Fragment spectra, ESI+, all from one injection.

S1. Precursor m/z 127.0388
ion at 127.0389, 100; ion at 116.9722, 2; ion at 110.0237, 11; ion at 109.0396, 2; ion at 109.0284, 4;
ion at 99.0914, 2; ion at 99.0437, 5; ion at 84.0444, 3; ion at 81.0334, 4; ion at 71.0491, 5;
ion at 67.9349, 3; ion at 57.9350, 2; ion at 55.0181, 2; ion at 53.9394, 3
The ion is C6H7O3+. It comes off at 425 s.

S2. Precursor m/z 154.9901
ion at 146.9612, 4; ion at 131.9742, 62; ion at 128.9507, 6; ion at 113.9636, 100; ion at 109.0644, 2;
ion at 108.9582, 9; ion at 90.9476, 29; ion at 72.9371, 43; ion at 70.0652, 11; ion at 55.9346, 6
Likely inorganic or metal-containing ion. It comes off at 425 s.

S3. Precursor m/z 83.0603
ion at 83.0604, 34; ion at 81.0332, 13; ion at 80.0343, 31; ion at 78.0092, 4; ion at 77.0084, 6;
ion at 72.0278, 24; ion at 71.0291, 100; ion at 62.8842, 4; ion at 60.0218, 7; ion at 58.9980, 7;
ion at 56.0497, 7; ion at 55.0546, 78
Likely formula C4H6N2 ([M+H]+, ion C4H7N2+). Much of the strong signal is not assigned to this ion. It comes off at 425 s.

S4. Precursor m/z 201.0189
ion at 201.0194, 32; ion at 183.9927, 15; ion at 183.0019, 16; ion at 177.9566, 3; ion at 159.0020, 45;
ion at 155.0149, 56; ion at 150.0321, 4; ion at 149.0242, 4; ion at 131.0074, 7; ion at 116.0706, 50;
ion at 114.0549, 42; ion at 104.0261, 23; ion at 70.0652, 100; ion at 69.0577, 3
Likely formula C5H10Cl2N2O2 ([M+H]+, ion C5H11Cl2N2O2+). It comes off at 426 s.
Assigned peaks: 70.0652 C4H8N+ | 104.0261 C4H7ClN+ loss of CH4ClNO2 | 116.0706 C5H10NO2+ loss of HCl2N | 150.0321 C5H9ClNO2+ loss of H2ClN | 183.9927 C5H8Cl2NO2+ loss of NH3 | 201.0194 C5H11Cl2N2O2+ precursor
Possible structures for C5H10Cl2N2O2 [M+H]+ (probability): 2-amino-5-(dichloroamino)pentanoic acid, NC(CCCN(Cl)Cl)C(=O)O 0.49 | O=C(O)C(CCCNCl)NCl (in silico) 0.06 | something else 0.45

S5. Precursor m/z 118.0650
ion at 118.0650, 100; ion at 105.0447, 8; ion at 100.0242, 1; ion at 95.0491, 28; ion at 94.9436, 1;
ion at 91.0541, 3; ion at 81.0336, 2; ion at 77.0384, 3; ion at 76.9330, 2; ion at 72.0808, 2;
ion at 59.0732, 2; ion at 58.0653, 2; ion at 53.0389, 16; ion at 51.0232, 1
Best ion formula, uncertain: C8H8N+. It comes off at 427 s.

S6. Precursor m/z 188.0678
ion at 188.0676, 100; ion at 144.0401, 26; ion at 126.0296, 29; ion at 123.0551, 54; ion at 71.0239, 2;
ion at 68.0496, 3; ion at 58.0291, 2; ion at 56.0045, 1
The ion is C9H11NNaO2+. This ion alone may not settle the call. Much of the strong signal is not assigned to this ion. It comes off at 427 s.

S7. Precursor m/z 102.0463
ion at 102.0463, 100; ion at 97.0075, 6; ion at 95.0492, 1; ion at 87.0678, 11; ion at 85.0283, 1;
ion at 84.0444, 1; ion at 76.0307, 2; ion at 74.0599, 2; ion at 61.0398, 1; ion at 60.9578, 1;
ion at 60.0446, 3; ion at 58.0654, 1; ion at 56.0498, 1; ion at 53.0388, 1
No annotation. It comes off at 428 s.

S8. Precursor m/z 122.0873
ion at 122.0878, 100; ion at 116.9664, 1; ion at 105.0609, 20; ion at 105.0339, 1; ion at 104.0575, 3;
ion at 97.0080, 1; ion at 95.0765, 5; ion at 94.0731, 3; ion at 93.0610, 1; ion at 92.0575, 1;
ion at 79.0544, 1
Losses from the precursor: NH3 to 105.0609, HCN to 95.0765. It comes off at 429 s.

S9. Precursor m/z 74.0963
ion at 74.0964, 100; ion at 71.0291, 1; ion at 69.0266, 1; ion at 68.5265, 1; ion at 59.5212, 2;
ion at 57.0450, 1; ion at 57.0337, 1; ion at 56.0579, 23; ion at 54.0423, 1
The ion is C4H12N+. It comes off at 429 s.

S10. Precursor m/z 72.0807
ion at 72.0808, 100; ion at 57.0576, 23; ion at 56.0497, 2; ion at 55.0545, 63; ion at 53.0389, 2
Likely formula C4H9N ([M+H]+, ion C4H10N+). It comes off at 430 s.
Assigned peaks: 55.0545 C4H7+ loss of NH3 | 72.0808 C4H10N+ precursor
Possible structures (probability): Pyrrolidine, C1CCNC1 as [M+H]+ 0.38 | 1-amino-2-methylpropan-2-ol, CC(C)(O)CN as [M+H-H2O]+ 0.05 | something else 0.57

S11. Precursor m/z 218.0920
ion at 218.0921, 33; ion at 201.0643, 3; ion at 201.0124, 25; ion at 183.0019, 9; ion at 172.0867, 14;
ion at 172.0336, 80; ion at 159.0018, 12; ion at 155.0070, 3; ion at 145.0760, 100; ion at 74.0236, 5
Best ion formula, uncertain: C11H12N3O2+. This ion alone may not settle the call. It comes off at 430 s.

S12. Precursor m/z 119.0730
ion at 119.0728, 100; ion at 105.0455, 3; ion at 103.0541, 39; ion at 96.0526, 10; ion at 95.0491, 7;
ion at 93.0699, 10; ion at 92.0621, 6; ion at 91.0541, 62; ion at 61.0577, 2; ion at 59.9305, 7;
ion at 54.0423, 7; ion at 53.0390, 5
Low-mass fragments fit 103.0541 C8H7+, 91.0541 C7H7+, 53.0390 C4H5+. Commonly read as 91.0541 (benzyl or tropylium), though other structures fit. It comes off at 430 s.

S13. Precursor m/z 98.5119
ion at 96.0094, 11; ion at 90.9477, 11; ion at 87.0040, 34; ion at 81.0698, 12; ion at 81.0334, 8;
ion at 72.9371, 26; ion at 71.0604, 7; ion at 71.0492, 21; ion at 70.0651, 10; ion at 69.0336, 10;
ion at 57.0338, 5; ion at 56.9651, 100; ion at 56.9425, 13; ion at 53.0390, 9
No annotation. It comes off at 431 s.

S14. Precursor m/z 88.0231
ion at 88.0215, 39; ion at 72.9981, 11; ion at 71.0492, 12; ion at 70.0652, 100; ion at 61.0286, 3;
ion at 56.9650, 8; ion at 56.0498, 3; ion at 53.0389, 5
No annotation. It comes off at 431 s.

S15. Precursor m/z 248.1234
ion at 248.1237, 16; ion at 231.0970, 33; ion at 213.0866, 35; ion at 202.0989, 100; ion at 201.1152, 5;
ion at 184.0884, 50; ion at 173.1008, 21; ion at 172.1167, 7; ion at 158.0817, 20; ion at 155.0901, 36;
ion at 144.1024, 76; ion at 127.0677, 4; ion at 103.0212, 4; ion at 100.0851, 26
Losses from the precursor: NH3 to 231.0970, H2O + NH3 to 213.0866. It comes off at 432 s.

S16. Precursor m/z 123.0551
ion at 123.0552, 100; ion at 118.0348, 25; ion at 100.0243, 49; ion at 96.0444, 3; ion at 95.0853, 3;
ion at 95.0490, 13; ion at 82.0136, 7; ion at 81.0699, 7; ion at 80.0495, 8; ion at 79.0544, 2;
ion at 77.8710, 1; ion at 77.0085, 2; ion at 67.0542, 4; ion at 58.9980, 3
Best ion formula, uncertain: C6H7N2O+. It comes off at 435 s.

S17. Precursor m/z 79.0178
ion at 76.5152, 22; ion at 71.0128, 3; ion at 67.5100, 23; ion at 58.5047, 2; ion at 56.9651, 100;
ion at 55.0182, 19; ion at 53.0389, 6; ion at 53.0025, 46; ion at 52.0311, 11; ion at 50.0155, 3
The ion is C5H3O+. May be an in-source fragment. It comes off at 435 s.

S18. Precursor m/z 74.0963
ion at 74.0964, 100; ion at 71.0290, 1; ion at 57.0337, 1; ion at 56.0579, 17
The ion is C4H12N+. It comes off at 438 s.

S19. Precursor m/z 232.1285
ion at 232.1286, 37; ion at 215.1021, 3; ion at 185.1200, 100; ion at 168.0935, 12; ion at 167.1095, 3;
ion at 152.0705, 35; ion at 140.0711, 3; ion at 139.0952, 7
The ion is C9H18N3O4+. This scan alone may not settle the call. Much of the strong signal is not assigned to this ion. It comes off at 440 s.

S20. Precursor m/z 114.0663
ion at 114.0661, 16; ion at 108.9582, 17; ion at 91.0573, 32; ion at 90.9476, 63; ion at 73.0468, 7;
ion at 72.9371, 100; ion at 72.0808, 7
Best ion formula, uncertain: C4H8N3O+. May be an in-source fragment. Much of the strong signal is not assigned to this ion. It comes off at 440 s.

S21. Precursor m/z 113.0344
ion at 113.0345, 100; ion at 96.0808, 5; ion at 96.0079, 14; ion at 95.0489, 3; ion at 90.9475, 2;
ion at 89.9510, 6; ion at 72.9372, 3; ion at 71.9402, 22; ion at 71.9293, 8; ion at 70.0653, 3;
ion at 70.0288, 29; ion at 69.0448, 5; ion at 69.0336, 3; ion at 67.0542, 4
Tentatively Uracil, O=c1cc[nH]c(=O)[nH]1 (C4H4N2O2, [M+H]+). It comes off at 441 s.

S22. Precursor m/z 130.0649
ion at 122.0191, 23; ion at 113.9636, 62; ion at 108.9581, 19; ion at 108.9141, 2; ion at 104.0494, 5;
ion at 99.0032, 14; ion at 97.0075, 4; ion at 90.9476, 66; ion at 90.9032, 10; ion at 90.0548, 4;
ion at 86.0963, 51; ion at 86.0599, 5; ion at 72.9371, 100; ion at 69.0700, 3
The ion is C9H8N+. This scan alone may not settle the call. Much of the strong signal is not assigned to this ion. It comes off at 441 s.

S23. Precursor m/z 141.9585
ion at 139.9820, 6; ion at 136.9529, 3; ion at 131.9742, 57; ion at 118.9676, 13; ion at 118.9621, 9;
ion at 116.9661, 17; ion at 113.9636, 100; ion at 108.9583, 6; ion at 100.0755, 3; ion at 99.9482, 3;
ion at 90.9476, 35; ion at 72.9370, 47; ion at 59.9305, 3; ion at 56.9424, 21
Likely inorganic or metal-containing ion. It comes off at 441 s.

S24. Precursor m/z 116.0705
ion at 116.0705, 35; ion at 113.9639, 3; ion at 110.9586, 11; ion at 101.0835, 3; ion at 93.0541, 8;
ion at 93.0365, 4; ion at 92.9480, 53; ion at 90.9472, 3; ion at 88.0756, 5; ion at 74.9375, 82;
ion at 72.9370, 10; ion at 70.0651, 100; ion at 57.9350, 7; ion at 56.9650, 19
The ion is C5H10NO2+. May be an in-source fragment. Much of the strong signal is not assigned to this ion. It comes off at 442 s.

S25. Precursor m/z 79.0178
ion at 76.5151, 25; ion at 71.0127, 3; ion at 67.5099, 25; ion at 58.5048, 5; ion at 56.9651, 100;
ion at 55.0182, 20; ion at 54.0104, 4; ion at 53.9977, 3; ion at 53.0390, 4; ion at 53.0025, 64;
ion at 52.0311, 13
The ion is C5H3O+. May be an in-source fragment. It comes off at 443 s.

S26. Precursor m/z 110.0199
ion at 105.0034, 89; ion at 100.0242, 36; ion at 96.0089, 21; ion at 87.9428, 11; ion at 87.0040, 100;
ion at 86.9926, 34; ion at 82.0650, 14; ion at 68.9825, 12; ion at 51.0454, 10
Likely magnesium adduct ion: MgC2H4N3O+. It comes off at 443 s.

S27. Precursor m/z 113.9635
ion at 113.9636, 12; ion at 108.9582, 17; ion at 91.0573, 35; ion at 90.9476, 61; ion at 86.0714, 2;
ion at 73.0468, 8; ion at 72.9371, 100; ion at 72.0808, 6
Likely iron adduct ion: FeC2H4NO+. It comes off at 444 s.

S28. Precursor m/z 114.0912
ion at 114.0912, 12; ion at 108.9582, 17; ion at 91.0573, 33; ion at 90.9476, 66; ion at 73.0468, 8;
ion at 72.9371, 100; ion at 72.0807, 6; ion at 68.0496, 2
The ion is C6H12NO+. This ion alone may not settle the call. Much of the strong signal is not assigned to this ion. It comes off at 444 s.

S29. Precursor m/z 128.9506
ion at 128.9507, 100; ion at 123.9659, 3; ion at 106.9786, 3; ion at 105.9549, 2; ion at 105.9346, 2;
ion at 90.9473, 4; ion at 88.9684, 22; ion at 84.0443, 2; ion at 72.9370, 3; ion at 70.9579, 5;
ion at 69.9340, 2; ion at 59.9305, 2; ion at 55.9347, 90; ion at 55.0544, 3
Likely inorganic or metal-containing ion. It comes off at 444 s.

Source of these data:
Organism: Homo sapiens
Material: cord serum
Method: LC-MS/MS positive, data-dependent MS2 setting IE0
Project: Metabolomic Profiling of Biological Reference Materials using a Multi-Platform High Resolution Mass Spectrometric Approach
Tags: Metabolomics, Biofluid
